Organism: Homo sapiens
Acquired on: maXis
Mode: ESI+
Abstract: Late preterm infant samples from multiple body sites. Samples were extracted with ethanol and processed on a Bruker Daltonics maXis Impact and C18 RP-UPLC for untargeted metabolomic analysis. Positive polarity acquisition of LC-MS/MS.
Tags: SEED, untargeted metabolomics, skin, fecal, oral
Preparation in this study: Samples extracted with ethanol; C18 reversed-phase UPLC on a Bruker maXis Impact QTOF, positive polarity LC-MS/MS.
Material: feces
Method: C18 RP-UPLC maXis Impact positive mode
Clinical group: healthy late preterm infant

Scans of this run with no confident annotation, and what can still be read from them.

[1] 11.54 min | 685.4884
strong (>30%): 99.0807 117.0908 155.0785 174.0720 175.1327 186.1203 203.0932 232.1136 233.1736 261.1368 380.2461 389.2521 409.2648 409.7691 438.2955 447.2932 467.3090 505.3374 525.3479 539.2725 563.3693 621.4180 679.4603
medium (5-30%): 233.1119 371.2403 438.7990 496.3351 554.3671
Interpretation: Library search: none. No confident formula. Low-mass fragments fit 117.0908 C6H13O2+, 99.0807 C6H11O+.

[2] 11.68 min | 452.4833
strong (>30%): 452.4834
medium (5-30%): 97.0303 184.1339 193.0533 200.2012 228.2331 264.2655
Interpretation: Ion formula probably C30H62NO+. A better scan would help confirm this.

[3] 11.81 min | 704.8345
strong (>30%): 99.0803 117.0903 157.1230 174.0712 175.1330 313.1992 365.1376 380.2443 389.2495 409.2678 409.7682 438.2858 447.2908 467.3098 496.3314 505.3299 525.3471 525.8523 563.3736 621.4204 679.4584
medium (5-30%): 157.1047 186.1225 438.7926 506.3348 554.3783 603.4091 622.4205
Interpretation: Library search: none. No confident formula. Low-mass fragments fit 157.1230 C9H17O2+, 99.0803 C6H11O+.
